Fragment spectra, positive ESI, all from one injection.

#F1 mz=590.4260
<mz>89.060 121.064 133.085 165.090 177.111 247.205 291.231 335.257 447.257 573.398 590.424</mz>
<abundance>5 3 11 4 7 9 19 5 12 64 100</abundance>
[M+NH4]+ of C31H56O9; a weak lead is CCCCCCCCCc1ccc(OCCOCCOCCOCCOCCOCCOCCOCCO)cc1 or something close to it. Class: Phenol ethers. Confidence 0.51. Retention time: 1.5 min.
Candidates for C31H56O9 [M+NH4]+, with the chance of each: CCCCCCCCCc1ccc(OCCOCCOCCOCCOCCOCCOCCOCCO)cc1: 30%; CCCCCCC(C)(C)c1ccc(OCCOCCOCCOCCOCCOCCOCCOCCO)cc1: 20%; other: 50%
Fragment ions: 590.424 C31H60NO9+ (precursor); 573.398 C31H57O9+ loss of NH3; 447.257 C22H39O9+; 291.231 C19H31O2+; 247.205 C17H27O+; 165.090 C10H13O2+; 121.064 C8H9O+

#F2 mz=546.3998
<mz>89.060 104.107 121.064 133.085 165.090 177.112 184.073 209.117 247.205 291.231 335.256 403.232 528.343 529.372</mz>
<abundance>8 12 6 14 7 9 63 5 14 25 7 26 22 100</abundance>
Precursor loses NH3 to 529.372. Low-mass fragments fit 104.107 C5H14NO+, 89.060 C4H9O2+. Retention time: 1.5 min.

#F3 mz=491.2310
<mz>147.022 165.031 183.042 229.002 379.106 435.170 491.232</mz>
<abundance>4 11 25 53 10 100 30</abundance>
Best ion formula, uncertain: C23H41O7P2+. Class: Benzene and substituted derivatives. Confidence 0.59. Retention time: 1.8 min.
Fragment ions: 491.232 C23H41O7P2+ (precursor); 435.170 C19H33O7P2+ loss of C4H8; 379.106 C15H25O7P2+; 229.002 C5H11O6P2+; 165.031 C5H10O4P+

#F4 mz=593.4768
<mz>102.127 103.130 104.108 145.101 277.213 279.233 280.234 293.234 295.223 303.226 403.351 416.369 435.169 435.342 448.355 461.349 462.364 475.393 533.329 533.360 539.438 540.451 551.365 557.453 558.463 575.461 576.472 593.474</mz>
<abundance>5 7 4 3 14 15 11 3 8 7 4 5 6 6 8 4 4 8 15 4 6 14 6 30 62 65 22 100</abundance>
Low-mass fragments fit 145.101 C11H13+, 104.108 C5H14NO+, 102.127 C6H16N+. Retention time: 2.0 min.

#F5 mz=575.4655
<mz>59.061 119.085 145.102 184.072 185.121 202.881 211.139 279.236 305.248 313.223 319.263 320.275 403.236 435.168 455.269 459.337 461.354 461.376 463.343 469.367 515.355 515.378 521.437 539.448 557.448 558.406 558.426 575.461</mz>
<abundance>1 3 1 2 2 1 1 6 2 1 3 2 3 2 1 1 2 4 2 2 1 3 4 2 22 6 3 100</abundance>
Precursor loses 2 H2O to 539.448, 3 H2O to 521.437. Low-mass fragments fit 145.102 C11H13+, 119.085 C9H11+, 59.061 C2H7N2+. Retention time: 2.0 min.

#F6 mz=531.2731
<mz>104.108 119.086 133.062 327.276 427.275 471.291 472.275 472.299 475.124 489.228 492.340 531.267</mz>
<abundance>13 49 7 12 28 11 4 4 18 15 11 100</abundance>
Precursor loses C3H6 to 489.228. Low-mass fragments fit 119.086 C9H11+, 104.108 C5H14NO+. Retention time: 2.0 min.

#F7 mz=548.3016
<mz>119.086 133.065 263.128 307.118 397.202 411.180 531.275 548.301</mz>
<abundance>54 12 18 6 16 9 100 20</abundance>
Likely formula C33H38O6 ([M+NH4]+, ion C33H42NO6+). Confidence 0.90. Retention time: 2.1 min.
Fragment ions: 548.301 C33H42NO6+ (precursor); 531.275 C33H39O6+ loss of NH3; 411.180 C24H27O6+; 397.202 C24H29O5+; 307.118 C16H19O6+; 263.128 C15H19O4+; 133.065 C9H9O+; 119.086 C9H11+

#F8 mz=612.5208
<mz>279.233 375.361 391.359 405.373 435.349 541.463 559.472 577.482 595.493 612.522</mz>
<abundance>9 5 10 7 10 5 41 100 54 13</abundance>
Likely formula C36H66O6 ([M+NH4]+, ion C36H70NO6+). Confidence 0.86. Retention time: 2.2 min.
Fragment ions: 612.522 C36H70NO6+ (precursor); 595.493 C36H67O6+ loss of NH3; 577.482 C36H65O5+ loss of H2O + NH3; 559.472 C36H63O4+ loss of 2 H2O + NH3; 541.463 C36H61O3+ loss of H9NO3; 405.373 C27H49O2+; 391.359 C26H47O2+; 375.361 C26H47O+; 279.233 C18H31O2+

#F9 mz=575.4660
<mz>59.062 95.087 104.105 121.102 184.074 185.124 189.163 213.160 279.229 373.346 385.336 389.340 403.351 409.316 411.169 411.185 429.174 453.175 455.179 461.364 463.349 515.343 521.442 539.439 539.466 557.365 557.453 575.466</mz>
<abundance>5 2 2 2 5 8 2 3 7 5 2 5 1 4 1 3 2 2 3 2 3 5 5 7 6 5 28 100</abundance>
Best ion formula, uncertain: C36H63O5+. Retention time: 2.4 min.

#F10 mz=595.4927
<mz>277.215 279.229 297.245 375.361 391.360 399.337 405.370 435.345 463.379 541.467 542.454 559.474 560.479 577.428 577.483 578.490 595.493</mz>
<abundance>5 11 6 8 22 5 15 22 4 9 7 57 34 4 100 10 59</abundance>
Likely formula C36H66O6 ([M+H]+, ion C36H67O6+). Confidence 0.86. Retention time: 2.4 min.
Fragment ions: 595.493 C36H67O6+ (precursor); 577.483 C36H65O5+ loss of H2O; 560.479 C36H64O4+•; 559.474 C36H63O4+ loss of 2 H2O; 463.379 C29H51O4+; 435.345 C27H47O4+; 391.360 C26H47O2+; 375.361 C26H47O+

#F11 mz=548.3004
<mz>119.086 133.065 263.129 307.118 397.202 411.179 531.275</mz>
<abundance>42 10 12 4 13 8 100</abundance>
Likely formula C33H38O6 ([M+NH4]+, ion C33H42NO6+). Confidence 0.90. Retention time: 2.6 min.
Fragment ions: 531.275 C33H39O6+ loss of NH3; 411.179 C24H27O6+; 397.202 C24H29O5+; 307.118 C16H19O6+; 263.129 C15H19O4+; 133.065 C9H9O+; 119.086 C9H11+

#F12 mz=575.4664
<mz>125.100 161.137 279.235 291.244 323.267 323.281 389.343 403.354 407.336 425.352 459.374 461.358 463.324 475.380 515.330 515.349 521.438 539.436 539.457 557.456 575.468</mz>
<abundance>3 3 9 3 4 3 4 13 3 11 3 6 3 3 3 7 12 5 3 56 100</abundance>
Best ion formula, uncertain: C36H63O5+. This scan alone may not settle the call. Confidence 0.75. Retention time: 2.6 min.
Fragment ions: 575.468 C36H63O5+ (precursor); 557.456 C36H61O4+ loss of H2O; 521.438 C36H57O2+ loss of 3 H2O; 475.380 C30H51O4+; 389.343 C26H45O2+

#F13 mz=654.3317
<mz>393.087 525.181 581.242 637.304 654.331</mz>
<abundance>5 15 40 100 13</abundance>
[M+NH4]+ of C33H50O8P2; best candidate, uncertain: CC(C)(C)c1ccc(OP2(=O)OCC3(CO2)COP(=O)(Oc2ccc(C(C)(C)C)cc2C(C)(C)C)OC3)c(C(C)(C)C)c1. Confidence 0.63. Retention time: 2.8 min.
Candidates for C33H50O8P2 [M+NH4]+, with the chance of each: CC(C)(C)c1ccc(OP2(=O)OCC3(CO2)COP(=O)(Oc2ccc(C(C)(C)C)cc2C(C)(C)C)OC3)c(C(C)(C)C)c1: 63%; other: 37%
Fragment ions: 654.331 C33H54NO8P2+ (precursor); 637.304 C33H51O8P2+ loss of NH3; 581.242 C29H43O8P2+ loss of C4H11N; 525.181 C25H35O8P2+; 393.087 C15H23O8P2+

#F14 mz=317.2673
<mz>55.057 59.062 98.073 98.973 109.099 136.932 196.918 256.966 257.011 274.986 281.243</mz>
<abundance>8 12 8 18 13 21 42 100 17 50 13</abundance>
The ion is C18H37O4+. This scan alone may not settle the call. Much of the strong signal is not assigned to this ion. Retention time: 3.0 min.

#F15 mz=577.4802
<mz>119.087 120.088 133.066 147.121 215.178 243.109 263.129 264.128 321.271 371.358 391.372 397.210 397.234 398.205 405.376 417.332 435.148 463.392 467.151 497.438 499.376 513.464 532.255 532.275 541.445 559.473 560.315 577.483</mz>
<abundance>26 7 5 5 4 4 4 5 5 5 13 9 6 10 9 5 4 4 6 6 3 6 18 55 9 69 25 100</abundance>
Best ion formula, uncertain: C36H65O5+. Retention time: 3.0 min.

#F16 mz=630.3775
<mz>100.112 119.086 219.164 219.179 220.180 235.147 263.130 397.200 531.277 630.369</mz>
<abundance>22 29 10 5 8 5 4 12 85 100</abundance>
Low-mass fragments fit 119.086 C9H11+, 100.112 C6H14N+. Retention time: 3.1 min.

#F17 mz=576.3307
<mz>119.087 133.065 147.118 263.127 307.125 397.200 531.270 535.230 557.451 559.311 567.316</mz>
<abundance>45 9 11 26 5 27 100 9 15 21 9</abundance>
Low-mass fragments fit 147.118 C11H15+. Tentative formulas, best first: C28H51NO9P+ 0.15. Retention time: 3.1 min.

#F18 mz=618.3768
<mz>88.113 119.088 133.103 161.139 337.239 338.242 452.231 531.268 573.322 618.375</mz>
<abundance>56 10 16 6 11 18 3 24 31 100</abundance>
Precursor loses C2H7N to 573.322. Low-mass fragments fit 88.113 C5H14N+. Retention time: 3.1 min.

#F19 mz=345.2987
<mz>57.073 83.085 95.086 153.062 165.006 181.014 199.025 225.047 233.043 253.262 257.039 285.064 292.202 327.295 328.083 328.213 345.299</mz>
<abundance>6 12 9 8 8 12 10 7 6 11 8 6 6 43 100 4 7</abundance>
The ion is C20H41O4+. This scan alone may not settle the call. Much of the strong signal is not assigned to this ion. Retention time: 3.1 min.

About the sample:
Organism or sample type: Homo sapiens
Study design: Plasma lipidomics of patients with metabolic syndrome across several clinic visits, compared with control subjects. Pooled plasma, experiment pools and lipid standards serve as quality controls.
Material: plasma
Clinical group: control
Title: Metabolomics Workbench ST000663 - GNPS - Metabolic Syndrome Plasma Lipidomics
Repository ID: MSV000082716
